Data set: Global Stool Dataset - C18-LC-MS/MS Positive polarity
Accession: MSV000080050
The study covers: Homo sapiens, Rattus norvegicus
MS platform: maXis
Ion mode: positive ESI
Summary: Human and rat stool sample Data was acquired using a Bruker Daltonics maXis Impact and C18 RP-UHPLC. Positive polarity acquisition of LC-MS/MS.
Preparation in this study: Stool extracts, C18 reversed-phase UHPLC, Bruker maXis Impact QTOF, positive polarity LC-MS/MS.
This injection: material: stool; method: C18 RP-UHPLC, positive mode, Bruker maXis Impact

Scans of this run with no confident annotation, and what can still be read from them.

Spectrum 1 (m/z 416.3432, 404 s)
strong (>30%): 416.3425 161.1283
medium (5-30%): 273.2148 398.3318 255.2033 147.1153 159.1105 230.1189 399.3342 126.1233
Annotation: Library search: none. Formula: undetermined. Precursor loses H2O to 398.3318.

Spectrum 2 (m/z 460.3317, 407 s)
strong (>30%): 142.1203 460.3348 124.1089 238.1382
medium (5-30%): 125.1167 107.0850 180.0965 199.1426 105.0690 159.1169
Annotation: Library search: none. Formula: undetermined. Small ions: 159.1169 C12H15+, 107.0850 C8H11+.

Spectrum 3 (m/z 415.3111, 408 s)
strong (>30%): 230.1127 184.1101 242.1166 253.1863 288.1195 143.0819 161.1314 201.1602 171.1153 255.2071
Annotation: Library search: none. Formula: undetermined.

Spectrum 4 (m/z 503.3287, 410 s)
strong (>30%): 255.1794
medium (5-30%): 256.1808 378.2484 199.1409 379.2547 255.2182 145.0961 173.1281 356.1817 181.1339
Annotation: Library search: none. Formula: undetermined. Small ions: 145.0961 C6H13N2O2+.

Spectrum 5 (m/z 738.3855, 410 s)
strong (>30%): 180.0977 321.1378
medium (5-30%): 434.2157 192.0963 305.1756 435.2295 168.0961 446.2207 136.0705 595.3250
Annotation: Best ion formula, uncertain: C42H52N5O7+.
Peaks: 595.3250 C36H43N4O4+ | 192.0963 C6H14N3O4+ | 180.0977 C5H14N3O4+ | 168.0961 C4H14N3O4+ | 136.0705 C3H10N3O3+

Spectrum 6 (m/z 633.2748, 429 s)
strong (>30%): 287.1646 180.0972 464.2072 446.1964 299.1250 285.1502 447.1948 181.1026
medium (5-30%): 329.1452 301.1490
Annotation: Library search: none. Formula: undetermined.

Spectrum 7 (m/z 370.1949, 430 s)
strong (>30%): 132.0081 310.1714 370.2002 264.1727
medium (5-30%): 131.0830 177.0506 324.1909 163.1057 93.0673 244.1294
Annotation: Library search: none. Formula: undetermined. Precursor loses CH2O2 to 324.1909, C2H4O2 to 310.1714.

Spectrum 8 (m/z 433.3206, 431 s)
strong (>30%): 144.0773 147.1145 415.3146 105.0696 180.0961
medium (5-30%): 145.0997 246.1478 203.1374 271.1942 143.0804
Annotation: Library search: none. Formula: undetermined. Small ions: 105.0696 C8H9+.

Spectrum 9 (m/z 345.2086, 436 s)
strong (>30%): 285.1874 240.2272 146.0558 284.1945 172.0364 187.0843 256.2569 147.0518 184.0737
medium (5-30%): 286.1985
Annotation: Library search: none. Formula: undetermined. Precursor loses C2H4O2 to 285.1874.

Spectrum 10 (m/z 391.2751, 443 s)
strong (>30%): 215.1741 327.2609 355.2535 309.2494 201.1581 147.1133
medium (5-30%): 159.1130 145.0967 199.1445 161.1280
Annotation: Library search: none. Formula: undetermined. Precursor loses 2 H2O to 355.2535, CH2O2 + H2O to 327.2609.

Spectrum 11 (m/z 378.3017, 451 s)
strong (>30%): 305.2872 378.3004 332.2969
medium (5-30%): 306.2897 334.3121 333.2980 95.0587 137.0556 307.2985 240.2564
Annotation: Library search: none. Formula: undetermined. Precursor loses CO2 to 334.3121, CH2O2 to 332.2969.

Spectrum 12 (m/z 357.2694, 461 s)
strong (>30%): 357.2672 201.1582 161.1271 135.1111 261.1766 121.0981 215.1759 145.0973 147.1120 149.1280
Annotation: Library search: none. Formula: undetermined. Small ions: 135.1111 C5H15N2O2+.

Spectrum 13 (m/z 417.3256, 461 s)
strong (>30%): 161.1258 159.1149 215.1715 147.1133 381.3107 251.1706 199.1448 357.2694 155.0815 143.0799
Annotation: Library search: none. Formula: undetermined.

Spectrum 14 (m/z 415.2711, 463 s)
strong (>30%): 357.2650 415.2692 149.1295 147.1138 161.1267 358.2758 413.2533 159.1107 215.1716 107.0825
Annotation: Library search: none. Formula: undetermined.

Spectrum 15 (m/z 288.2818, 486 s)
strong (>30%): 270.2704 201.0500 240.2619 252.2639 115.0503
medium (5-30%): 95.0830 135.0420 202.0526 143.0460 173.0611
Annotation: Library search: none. Formula: undetermined. Precursor loses H2O to 270.2704.

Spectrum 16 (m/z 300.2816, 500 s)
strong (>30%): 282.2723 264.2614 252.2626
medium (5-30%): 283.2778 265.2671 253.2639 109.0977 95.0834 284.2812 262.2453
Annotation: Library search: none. Formula: undetermined. Precursor loses H2O to 282.2723, 2 H2O to 264.2614.

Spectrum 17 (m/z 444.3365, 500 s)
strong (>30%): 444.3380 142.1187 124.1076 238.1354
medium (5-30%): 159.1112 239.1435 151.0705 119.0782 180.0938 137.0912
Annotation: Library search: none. Formula: undetermined.

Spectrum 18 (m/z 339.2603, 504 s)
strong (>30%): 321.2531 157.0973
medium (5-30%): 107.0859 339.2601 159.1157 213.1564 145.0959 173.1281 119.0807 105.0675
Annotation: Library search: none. Formula: undetermined. Small ions: 145.0959 C6H13N2O2+, 119.0807 C4H11N2O2+, 107.0859 C8H11+.

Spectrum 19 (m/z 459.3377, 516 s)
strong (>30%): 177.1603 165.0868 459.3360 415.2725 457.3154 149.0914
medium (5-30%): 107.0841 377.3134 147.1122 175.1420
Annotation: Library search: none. Formula: undetermined.

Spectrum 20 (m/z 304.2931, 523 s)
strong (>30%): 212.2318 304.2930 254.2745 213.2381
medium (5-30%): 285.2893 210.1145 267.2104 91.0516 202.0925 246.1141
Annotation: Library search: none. Formula: undetermined.

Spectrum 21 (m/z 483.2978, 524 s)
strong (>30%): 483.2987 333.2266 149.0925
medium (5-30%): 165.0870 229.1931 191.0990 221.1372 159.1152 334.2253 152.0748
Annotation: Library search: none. Formula: undetermined.

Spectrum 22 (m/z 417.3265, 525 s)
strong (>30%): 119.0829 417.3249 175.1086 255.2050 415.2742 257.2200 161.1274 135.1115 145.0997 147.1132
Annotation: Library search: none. Formula: undetermined. Small ions: 135.1115 C5H15N2O2+.

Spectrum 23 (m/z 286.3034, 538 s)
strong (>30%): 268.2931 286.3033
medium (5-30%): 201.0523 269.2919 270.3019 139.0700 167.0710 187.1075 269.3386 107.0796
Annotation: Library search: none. Formula: undetermined. Precursor loses H2O to 268.2931.

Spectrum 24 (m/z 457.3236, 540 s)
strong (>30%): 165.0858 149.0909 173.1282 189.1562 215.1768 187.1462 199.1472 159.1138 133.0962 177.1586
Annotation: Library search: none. Formula: undetermined. Small ions: 149.0909 C5H13N2O3+, 133.0962 C5H13N2O2+.

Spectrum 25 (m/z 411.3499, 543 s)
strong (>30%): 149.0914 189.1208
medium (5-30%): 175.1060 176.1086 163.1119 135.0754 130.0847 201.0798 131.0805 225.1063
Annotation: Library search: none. Formula: undetermined. Small ions: 131.0805 C5H11N2O2+.

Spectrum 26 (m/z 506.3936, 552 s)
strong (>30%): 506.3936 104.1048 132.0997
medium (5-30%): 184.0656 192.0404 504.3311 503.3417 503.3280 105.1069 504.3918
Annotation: Best ion formula, uncertain: C27H57NO5P+. This scan alone may not settle the call.

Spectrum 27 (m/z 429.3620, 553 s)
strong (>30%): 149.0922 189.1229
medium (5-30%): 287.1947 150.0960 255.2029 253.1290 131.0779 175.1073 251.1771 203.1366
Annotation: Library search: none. Formula: undetermined.

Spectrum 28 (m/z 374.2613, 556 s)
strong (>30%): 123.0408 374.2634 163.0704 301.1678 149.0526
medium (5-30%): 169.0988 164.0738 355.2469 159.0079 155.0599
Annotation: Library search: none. Formula: undetermined.

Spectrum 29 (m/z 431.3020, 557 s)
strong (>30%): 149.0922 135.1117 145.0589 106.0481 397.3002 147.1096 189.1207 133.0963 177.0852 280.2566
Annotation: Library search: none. Formula: undetermined. Small ions: 135.1117 C5H15N2O2+, 133.0963 C5H13N2O2+.

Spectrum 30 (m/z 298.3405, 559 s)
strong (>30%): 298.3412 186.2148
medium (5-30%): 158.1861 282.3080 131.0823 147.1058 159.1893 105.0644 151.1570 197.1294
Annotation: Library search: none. Formula: undetermined.
